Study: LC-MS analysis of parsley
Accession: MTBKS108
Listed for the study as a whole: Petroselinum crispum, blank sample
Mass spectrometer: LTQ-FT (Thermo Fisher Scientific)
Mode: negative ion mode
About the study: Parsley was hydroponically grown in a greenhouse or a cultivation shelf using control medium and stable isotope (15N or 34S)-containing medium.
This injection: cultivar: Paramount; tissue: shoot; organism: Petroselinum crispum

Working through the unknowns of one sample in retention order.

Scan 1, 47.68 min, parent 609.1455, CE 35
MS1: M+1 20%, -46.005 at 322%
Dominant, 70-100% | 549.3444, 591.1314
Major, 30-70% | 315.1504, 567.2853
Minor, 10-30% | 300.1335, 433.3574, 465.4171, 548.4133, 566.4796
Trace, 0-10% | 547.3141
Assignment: Best ion formula, uncertain: C27H29O16-. Much of the strong signal is not assigned to this ion.

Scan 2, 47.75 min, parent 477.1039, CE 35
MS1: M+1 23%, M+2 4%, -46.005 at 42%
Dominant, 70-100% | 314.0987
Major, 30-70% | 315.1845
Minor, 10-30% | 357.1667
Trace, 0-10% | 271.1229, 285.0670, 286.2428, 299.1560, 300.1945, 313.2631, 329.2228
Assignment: Best ion formula, uncertain: C22H21O12-. This scan alone may not settle the call.

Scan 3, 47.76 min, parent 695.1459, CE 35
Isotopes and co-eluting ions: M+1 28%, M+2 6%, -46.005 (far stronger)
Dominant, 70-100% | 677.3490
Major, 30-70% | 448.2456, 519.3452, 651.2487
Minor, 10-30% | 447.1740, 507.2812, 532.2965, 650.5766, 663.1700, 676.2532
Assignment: Best ion formula, uncertain: C30H31O19-. This scan alone may not settle the call. Much of the strong signal is not assigned to this ion.

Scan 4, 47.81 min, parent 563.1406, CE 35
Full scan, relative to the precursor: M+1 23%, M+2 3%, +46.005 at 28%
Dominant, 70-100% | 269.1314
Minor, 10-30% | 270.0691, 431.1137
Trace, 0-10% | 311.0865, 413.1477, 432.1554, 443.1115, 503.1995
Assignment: Best ion formula, uncertain: C26H27O14-. Another ion of the same compound would help confirm this.

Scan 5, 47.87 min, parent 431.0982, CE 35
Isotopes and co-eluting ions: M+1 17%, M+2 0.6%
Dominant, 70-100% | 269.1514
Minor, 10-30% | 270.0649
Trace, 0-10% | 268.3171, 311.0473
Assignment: Ion formula C21H19O10-; adduct and structure open. This scan alone may not settle the call. Much of the strong signal is not assigned to this ion.

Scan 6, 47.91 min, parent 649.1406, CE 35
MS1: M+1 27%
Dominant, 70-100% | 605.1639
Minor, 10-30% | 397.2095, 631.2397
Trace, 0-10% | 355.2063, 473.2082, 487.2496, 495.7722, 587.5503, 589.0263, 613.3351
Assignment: Best ion formula, uncertain: C29H29O17-. Another ion of the same compound would help confirm this. Much of the strong signal is not assigned to this ion.

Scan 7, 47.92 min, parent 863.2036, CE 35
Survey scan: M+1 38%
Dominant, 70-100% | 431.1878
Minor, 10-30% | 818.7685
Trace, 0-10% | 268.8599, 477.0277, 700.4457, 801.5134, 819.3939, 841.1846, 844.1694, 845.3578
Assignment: Best ion formula, uncertain: C42H39O20-.
Fragment ions: 431.1878 C27H27O5-

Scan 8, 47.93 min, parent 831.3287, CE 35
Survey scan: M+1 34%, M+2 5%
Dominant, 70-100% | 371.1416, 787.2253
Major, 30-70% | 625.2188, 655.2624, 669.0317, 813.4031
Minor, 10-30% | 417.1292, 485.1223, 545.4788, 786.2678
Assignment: Best ion formula, uncertain: C38H55O20-. This scan alone may not settle the call. Much of the strong signal is not assigned to this ion.

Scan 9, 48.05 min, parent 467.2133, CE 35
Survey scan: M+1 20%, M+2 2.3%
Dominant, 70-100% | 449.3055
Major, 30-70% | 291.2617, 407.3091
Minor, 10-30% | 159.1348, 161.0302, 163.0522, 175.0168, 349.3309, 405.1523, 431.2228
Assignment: Best ion formula, uncertain: C20H35O12-. This scan alone may not settle the call. Much of the strong signal is not assigned to this ion.

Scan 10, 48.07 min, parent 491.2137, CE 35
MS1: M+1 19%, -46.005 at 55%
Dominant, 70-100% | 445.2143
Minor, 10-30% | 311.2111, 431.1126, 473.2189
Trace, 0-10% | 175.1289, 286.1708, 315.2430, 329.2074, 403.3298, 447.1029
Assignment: Best ion formula, uncertain: C22H35O12-.

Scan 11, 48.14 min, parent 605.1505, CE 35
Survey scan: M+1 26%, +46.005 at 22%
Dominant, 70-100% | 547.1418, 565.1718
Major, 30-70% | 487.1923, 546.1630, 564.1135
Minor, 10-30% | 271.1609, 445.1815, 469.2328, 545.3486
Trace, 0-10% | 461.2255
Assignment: Best ion formula, uncertain: C28H29O15-. This scan alone may not settle the call. Much of the strong signal is not assigned to this ion.

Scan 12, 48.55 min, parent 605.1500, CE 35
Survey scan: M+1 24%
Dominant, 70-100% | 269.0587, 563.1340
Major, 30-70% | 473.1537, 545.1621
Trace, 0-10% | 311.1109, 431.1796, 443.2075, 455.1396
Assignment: Ion formula C28H29O15-; adduct and structure open. This scan alone may not settle the call.

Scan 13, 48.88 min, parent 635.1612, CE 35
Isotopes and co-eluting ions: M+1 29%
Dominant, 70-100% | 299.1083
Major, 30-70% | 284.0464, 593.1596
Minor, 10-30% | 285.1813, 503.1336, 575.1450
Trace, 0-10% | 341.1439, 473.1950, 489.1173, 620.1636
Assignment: Best ion formula, uncertain: C29H31O16-.

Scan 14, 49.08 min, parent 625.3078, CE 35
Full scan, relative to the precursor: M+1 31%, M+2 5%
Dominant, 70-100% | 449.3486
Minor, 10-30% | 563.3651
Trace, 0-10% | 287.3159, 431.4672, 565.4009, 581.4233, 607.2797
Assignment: Formula candidates: C28H49O15-, score 0.71.

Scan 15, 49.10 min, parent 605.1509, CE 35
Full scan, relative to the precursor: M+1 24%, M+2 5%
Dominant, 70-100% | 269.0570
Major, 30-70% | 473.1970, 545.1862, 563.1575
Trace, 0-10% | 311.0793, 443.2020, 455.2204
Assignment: Ion formula C28H29O15-; adduct and structure open. This scan alone may not settle the call. Much of the strong signal is not assigned to this ion.

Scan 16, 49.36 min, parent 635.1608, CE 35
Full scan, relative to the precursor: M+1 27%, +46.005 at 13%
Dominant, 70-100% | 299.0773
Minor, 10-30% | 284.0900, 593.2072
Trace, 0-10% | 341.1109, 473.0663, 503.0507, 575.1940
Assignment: Best ion formula, uncertain: C29H31O16-. This scan alone may not settle the call.
Fragment ions: 299.0773 C13H15O8- | 284.0900 C13H16O7-•

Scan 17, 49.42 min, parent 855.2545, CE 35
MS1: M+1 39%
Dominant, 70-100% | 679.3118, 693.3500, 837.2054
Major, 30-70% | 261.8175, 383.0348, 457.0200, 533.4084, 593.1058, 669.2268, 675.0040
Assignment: Best ion formula, uncertain: C38H47O22-. This scan alone may not settle the call. Much of the strong signal is not assigned to this ion.

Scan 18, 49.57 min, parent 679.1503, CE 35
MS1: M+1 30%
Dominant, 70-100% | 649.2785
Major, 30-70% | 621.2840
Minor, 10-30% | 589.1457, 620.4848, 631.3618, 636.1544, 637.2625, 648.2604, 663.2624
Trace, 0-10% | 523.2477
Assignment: Best ion formula, uncertain: C30H31O18-. This scan alone may not settle the call. Much of the strong signal is not assigned to this ion.

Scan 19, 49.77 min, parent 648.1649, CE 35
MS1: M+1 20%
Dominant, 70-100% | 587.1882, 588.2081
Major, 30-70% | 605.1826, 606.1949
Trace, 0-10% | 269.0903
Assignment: Ion formula C30H31O16-; adduct and structure open. The selected precursor is its M+1 isotope peak.

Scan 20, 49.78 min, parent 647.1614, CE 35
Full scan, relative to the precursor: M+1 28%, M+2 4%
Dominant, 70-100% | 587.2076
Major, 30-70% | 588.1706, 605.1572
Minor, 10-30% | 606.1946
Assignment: Ion formula C30H31O16-; adduct and structure open. This scan alone may not settle the call. Much of the strong signal is not assigned to this ion.

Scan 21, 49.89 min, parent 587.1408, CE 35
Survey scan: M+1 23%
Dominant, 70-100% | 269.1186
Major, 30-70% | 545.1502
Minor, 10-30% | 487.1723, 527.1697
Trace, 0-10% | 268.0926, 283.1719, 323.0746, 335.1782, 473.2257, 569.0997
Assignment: Best ion formula, uncertain: C28H27O14-. Another ion of the same compound would help confirm this.
Fragment ions: 269.1186 C17H17O3-

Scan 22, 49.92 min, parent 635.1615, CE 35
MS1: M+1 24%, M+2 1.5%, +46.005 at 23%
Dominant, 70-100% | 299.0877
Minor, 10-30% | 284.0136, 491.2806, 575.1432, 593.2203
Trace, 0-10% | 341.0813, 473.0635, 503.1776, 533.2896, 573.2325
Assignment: Best ion formula, uncertain: C29H31O16-.
Fragment ions: 575.1432 C27H27O14- | 341.0813 C22H13O4-

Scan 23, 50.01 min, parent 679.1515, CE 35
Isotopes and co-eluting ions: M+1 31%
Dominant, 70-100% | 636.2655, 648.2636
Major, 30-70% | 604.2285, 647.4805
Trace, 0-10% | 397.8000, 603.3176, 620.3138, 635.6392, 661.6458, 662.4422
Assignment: Best ion formula, uncertain: C30H31O18-. Much of the strong signal is not assigned to this ion.

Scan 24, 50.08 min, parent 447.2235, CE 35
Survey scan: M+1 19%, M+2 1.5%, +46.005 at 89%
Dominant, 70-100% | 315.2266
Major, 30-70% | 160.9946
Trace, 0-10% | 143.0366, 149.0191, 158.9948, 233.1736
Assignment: Best ion formula, uncertain: C21H35O10-. Another ion of the same compound would help confirm this. Much of the strong signal is not assigned to this ion.

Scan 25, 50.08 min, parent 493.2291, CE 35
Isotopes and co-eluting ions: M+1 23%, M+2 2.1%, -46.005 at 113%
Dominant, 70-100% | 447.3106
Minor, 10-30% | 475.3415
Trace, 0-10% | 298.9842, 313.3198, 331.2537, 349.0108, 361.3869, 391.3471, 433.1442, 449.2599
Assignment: Best ion formula, uncertain: C22H37O12-. This scan alone may not settle the call. Much of the strong signal is not assigned to this ion.

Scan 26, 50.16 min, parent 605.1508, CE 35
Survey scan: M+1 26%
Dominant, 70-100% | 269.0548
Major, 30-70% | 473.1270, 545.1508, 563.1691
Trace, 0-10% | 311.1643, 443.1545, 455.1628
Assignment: Best ion formula, uncertain: C28H29O15-. This scan alone may not settle the call. Much of the strong signal is not assigned to this ion.

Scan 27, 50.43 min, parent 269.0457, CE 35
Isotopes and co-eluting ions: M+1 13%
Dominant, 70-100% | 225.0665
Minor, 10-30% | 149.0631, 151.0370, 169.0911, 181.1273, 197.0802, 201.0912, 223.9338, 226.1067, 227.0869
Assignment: Ion formula C15H9O5-; adduct and structure open. This scan alone may not settle the call. Much of the strong signal is not assigned to this ion.

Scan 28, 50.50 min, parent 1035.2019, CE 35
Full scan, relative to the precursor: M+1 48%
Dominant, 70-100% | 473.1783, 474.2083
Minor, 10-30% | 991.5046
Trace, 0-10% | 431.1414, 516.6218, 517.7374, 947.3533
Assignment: Best ion formula, uncertain: C48H43O26-. This scan alone may not settle the call.

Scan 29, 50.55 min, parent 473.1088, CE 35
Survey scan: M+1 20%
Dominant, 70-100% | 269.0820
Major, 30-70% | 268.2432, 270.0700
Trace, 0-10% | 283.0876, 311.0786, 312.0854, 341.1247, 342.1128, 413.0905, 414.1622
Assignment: Best ion formula, uncertain: C23H21O11-. Possibly formed in the source.

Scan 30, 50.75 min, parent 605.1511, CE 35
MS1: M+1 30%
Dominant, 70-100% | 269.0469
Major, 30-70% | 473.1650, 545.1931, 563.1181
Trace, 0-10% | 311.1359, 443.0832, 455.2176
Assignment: Best ion formula, uncertain: C28H29O15-. Much of the strong signal is not assigned to this ion.

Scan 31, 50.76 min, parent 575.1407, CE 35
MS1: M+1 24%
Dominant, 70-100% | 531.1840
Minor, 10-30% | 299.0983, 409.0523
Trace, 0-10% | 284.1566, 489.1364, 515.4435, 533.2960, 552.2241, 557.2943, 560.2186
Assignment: Best ion formula, uncertain: C27H27O14-. Much of the strong signal is not assigned to this ion.

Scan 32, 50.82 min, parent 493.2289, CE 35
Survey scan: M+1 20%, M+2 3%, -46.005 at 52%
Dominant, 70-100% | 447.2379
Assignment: Best ion formula, uncertain: C22H37O12-. Another ion of the same compound would help confirm this. Much of the strong signal is not assigned to this ion.

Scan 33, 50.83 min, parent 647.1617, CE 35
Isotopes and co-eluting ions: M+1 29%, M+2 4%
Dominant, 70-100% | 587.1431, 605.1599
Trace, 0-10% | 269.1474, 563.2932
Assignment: Best ion formula, uncertain: C30H31O16-. Much of the strong signal is not assigned to this ion.

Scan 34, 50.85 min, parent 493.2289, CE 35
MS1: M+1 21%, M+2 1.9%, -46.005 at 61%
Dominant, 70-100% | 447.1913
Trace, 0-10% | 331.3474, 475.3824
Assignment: Best ion formula, uncertain: C22H37O12-. Another ion of the same compound would help confirm this.
